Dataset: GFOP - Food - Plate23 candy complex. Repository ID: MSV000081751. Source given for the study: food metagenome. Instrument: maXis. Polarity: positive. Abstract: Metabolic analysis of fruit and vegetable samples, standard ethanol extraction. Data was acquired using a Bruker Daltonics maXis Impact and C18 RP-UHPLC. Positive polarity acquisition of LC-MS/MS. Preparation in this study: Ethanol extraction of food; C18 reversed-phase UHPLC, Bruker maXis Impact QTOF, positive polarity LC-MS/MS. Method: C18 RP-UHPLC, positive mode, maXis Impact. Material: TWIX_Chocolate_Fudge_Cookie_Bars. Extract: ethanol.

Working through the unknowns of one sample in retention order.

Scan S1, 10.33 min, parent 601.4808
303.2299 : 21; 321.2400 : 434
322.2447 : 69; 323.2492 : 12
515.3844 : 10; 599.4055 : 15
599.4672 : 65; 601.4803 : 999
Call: Ion C36H66NaO5+, likely [M+Na]+ of C36H66O5; structure open.
Ranked candidates for C36H66O5 [M+Na]+: CCCCCCC(O)CC=CCCCCCCCC(=O)OC(=O)CCCCCCCC=CCC(O)CCCCCC (0.07) | 12-[(12R)-12-hydroxyoctadec-9-enoyl]oxyoctadec-2-enoic acid, CCCCCCC(O)CC=CCCCCCCCC(=O)OC(CCCCCC)CCCCCCCCC=CC(=O)O (0.06) | none of these (0.87)
Fragment ions: 601.4803 = C36H66NaO5+ precursor | 321.2400 = C18H34NaO3+ | 303.2299 = C18H32NaO2+

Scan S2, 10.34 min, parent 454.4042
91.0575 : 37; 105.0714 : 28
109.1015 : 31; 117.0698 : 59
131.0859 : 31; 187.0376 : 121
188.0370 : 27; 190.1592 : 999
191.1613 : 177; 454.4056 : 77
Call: Best ion formula, uncertain: C31H52NO+.
Ranked candidates for C31H51NO [M+H]+: CCCCCCCCC=CCCCCCCCC(=O)NC(=Cc1ccccc1)CCCCC (in silico) (0.10) | none of these (0.90)
Fragment ions: 454.4056 = C31H52NO+ precursor | 190.1592 = C13H20N+ | 117.0698 = C9H9+

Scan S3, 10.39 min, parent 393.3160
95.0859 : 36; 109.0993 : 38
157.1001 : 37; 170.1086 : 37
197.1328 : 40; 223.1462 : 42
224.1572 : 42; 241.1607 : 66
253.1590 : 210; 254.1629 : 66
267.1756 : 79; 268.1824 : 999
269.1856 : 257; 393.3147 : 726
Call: Ranked ion formulas (unconfirmed): C28H41O+ (score 0.94, explains 47%). Assuming C28H41O+: fragments: 267.1756 C19H23O+, 253.1590 C18H21O+, 197.1328 C15H17+.

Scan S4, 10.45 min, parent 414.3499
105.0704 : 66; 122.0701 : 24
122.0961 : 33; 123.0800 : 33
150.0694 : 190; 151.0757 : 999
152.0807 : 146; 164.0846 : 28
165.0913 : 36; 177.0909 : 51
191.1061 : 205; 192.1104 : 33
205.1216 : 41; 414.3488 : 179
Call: Fragments with one fitting formula: 105.0704 C8H9+. Ranked ion formulas (unconfirmed): C24H49NO2P+ (score 0.21, explains 44%).

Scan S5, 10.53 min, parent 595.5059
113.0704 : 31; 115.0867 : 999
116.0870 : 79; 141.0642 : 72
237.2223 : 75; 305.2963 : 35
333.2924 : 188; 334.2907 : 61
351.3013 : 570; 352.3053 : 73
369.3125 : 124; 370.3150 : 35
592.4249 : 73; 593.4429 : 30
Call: Ion C35H67N2O5+, likely [M+H]+ of C35H66N2O5; structure open.
Ranked candidates for C35H66N2O5 [M+H]+: CCCCC=CCCCCCCCC(=O)OC(CCCCCCCC)CCCCCCC(=O)NC(CCCN)C(=O)O (0.27) | CCCCCCCCCCCCCC(CC(=O)NC1CCCNC1=O)OC(=O)CC(O)CCCCCCCCCCC (in silico) (0.05) | CCCCC=CCCCCCCCC(=O)OC(CCCCCCCCCCCCC)CC(=O)NC(CCCN)C(=O)O (in silico) (0.04) | none of these (0.64)
Fragment ions: 369.3125 = C21H41N2O3+ | 351.3013 = C21H39N2O2+ | 237.2223 = C16H29O+ | 115.0867 = C5H11N2O+

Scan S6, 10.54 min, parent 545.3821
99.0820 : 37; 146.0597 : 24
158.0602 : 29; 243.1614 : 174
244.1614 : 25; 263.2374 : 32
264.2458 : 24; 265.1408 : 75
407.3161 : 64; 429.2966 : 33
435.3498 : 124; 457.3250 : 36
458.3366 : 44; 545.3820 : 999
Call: The ion is C31H54NaO6+.

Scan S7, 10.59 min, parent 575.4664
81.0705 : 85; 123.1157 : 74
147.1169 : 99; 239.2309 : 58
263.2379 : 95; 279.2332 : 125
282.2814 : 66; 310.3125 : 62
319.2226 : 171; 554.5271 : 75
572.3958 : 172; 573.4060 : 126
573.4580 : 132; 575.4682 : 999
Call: Fragments with one fitting formula: 147.1169 C11H15+, 81.0705 C6H9+.

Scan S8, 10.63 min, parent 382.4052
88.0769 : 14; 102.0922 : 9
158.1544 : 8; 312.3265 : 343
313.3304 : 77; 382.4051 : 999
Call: Ion C25H52NO+, likely [M+H]+ of C25H51NO; structure open.
Ranked candidates for C25H51NO [M+H]+: amylamine-C20:0, CCCCCCCCCCCCCCCCCCCC(=O)NCCCCC (0.14) | CCCCCCCCCCCCCCCCCCCC(=O)NCC(C)CC (in silico) (0.06) | CCCCCCCCCCCCCCCCCCCC(=O)NCCC(C)C (in silico) (0.03) | none of these (0.77)
Fragment ions: 382.4051 = C25H52NO+ precursor | 312.3265 = C20H42NO+ (C5H10 lost) | 88.0769 = C4H10NO+

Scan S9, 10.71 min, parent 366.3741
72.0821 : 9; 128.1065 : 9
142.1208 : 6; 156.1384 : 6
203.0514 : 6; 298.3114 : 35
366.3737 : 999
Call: Neutral losses: C5H8 to 298.3114. Fragments with one fitting formula: 156.1384 C9H18NO+. Ranked ion formulas (unconfirmed): C24H48NO+ (score 0.40, explains 43%).

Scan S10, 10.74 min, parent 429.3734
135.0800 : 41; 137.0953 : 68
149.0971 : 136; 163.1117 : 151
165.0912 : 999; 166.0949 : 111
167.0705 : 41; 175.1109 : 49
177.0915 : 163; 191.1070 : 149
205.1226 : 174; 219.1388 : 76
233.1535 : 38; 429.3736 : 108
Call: Ion C29H49O2+, likely [M+H]+ of C29H48O2; structure open. Class: Prenol lipids.
Ranked candidates for C29H48O2 [M+H]+: C=C(C)CCCC(C)CCCC(C)CCCC1(C)CCc2c(C)c(O)c(C)c(C)c2O1 (0.30) | C=C(C)C(CCC(C)CCCC(C)C)CCC1(C)CCc2c(C)c(O)c(C)c(C)c2O1 (0.03) | none of these (0.67)
Fragment ions: 429.3736 = C29H49O2+ precursor | 219.1388 = C14H19O2+ | 205.1226 = C13H17O2+ | 191.1070 = C12H15O2+ | 177.0915 = C11H13O2+ | 165.0912 = C10H13O2+ | 163.1117 = C11H15O+ | 149.0971 = C10H13O+ | 135.0800 = C9H11O+

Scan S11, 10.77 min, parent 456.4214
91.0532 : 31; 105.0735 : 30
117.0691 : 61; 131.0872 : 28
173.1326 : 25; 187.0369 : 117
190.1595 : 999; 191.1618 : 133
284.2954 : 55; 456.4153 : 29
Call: Ranked ion formulas (unconfirmed): C31H54NO+ (score 0.53, explains 39%). If right, neutral C31H53NO, [M+H]+. Assuming C31H54NO+: fragments: 284.2954 C18H38NO+, 190.1595 C13H20N+.

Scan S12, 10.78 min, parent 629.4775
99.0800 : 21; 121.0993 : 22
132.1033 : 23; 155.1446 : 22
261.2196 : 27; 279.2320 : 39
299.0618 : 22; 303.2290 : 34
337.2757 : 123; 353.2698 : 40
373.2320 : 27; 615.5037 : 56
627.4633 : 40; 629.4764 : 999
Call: Ion C37H66NaO6+, likely [M+Na]+ of C37H66O6; structure open. This scan alone may not settle the call.
Fragment ions: 629.4764 = C37H66NaO6+ precursor | 353.2698 = C21H37O4+ | 337.2757 = C21H37O3+ | 279.2320 = C18H31O2+ | 261.2196 = C16H30NaO+ | 99.0800 = C6H11O+

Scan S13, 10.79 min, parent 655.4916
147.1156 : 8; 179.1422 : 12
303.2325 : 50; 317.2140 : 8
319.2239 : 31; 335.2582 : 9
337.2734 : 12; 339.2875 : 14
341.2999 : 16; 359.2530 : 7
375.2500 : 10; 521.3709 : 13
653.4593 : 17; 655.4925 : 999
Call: Best ion formula, uncertain: C39H68NaO6+.

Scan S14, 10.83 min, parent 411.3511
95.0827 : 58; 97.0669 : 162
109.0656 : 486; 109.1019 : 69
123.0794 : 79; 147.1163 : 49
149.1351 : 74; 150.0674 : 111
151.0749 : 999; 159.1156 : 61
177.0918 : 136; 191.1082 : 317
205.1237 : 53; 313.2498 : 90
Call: Fragments with one fitting formula: 109.1019 C8H13+, 109.0656 C7H9O+.

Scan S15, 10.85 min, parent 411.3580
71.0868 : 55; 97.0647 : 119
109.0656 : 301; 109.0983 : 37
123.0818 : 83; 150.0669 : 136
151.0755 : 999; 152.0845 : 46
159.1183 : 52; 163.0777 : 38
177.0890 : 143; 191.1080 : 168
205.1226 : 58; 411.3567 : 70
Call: Fragments with one fitting formula: 109.0656 C7H9O+, 97.0647 C6H9O+.

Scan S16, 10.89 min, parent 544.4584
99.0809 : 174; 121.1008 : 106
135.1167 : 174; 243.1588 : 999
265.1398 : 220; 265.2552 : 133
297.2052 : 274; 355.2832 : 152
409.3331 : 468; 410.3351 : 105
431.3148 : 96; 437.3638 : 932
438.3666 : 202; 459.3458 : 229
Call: Best ion formula, uncertain: C31H62NO6+.

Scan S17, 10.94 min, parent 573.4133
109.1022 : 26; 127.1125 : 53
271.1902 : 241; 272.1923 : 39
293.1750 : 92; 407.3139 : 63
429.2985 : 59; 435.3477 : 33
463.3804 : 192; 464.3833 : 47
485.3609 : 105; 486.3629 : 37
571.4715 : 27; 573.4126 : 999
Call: Best ion formula, uncertain: C33H58NaO6+.
Fragment ions: 573.4126 = C33H58NaO6+ precursor | 485.3609 = C29H50NaO4+ (C4H8O2 lost) | 463.3804 = C29H51O4+ | 435.3477 = C27H47O4+ | 429.2985 = C25H42NaO4+ | 407.3139 = C23H44NaO4+ | 293.1750 = C17H25O4+ | 271.1902 = C15H27O4+ | 127.1125 = C8H15O+ | 109.1022 = C8H13+

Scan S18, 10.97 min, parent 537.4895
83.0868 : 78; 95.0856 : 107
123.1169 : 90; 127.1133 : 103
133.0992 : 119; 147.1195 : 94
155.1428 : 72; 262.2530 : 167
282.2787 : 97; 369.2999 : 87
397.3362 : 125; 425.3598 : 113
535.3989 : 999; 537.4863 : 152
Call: Fragments with one fitting formula: 123.1169 C9H15+, 95.0856 C7H11+.

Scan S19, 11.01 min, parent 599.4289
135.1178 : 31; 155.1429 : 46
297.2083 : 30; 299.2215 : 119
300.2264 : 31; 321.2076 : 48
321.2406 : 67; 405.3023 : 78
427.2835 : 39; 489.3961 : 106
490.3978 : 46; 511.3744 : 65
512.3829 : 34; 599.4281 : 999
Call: Best ion formula, uncertain: C35H60NaO6+.
Fragment ions: 599.4281 = C35H60NaO6+ precursor | 489.3961 = C31H53O4+ | 427.2835 = C25H40NaO4+ | 405.3023 = C25H41O4+ | 321.2406 = C18H34NaO3+ | 321.2076 = C19H29O4+ | 299.2215 = C17H31O4+ | 155.1429 = C10H19O+ | 135.1178 = C10H15+

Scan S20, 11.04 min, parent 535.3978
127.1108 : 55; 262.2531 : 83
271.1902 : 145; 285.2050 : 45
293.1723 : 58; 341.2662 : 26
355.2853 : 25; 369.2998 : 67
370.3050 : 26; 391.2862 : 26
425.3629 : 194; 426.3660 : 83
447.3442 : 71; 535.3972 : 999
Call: Best ion formula, uncertain: C30H56NaO6+.
Fragment ions: 535.3972 = C30H56NaO6+ precursor | 447.3442 = C26H48NaO4+ (C4H8O2 lost) | 425.3629 = C26H49O4+ | 355.2853 = C21H39O4+ | 341.2662 = C18H38NaO4+ | 293.1723 = C15H26NaO4+ | 285.2050 = C14H30NaO4+

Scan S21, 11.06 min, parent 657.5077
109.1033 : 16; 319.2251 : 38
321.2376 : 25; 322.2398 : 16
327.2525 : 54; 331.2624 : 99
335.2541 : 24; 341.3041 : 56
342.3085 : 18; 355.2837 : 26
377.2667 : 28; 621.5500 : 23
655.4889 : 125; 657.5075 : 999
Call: The ion is C39H70NaO6+. This scan alone may not settle the call.

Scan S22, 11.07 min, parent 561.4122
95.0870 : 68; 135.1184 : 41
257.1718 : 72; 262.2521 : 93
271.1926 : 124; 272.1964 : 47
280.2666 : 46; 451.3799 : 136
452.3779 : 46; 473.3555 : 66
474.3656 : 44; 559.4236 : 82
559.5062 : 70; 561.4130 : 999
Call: Unknown.

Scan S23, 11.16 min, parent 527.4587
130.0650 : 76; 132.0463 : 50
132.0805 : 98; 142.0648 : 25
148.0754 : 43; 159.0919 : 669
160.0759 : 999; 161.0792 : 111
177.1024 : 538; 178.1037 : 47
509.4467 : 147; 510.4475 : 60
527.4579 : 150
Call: Likely N-lignoceroyl-5-hydroxytryptamide, CCCCCCCCCCCCCCCCCCCCCCCC(=O)NCCc1c[nH]c2ccc(O)cc12 or a close isomer (C34H58N2O2, [M+H]+). Class: Indoles and derivatives.
Ranked candidates for C34H58N2O2 [M+H]+: N-lignoceroyl-5-hydroxytryptamide, CCCCCCCCCCCCCCCCCCCCCCCC(=O)NCCc1c[nH]c2ccc(O)cc12 (0.79) | none of these (0.21)
Fragment ions: 527.4579 = C34H59N2O2+ precursor | 509.4467 = C34H57N2O+ (H2O lost) | 177.1024 = C10H13N2O+ | 160.0759 = C10H10NO+ | 159.0919 = C10H11N2+ | 148.0754 = C9H10NO+ | 132.0805 = C9H10N+ | 130.0650 = C9H8N+

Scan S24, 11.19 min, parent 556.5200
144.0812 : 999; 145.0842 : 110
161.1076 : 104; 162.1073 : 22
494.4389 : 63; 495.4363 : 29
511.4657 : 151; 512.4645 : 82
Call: Fragments with one fitting formula: 161.1076 C10H13N2+, 144.0812 C10H10N+. Ranked ion formulas (unconfirmed): C36H66N3O+ (score 0.12, explains 46%).

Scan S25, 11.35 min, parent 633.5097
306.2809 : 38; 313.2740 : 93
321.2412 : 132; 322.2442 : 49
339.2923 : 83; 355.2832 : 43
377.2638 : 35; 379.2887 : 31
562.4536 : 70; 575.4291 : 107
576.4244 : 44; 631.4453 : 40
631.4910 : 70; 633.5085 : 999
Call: Best ion formula, uncertain: C37H70NaO6+.

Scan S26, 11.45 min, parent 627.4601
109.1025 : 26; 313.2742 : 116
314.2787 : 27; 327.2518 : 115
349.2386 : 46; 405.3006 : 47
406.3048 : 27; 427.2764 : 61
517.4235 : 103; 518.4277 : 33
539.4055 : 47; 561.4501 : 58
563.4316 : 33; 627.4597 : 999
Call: No confident match or formula.

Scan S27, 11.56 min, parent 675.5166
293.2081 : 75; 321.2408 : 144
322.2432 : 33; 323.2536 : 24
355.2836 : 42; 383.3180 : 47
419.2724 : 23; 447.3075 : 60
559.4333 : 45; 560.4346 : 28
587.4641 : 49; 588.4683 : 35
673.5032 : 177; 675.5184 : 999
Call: The ion is C39H72NaO7+.

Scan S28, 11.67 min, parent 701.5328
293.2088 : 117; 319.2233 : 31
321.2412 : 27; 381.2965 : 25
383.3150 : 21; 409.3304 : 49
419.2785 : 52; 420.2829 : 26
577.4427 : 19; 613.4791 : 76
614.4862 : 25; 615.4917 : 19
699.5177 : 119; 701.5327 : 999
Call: Best ion formula, uncertain: C41H74NaO7+.

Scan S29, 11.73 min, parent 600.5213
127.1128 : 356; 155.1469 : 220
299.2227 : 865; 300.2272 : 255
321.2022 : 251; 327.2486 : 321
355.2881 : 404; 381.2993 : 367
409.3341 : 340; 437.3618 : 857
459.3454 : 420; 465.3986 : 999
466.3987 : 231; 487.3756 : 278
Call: Unassigned.
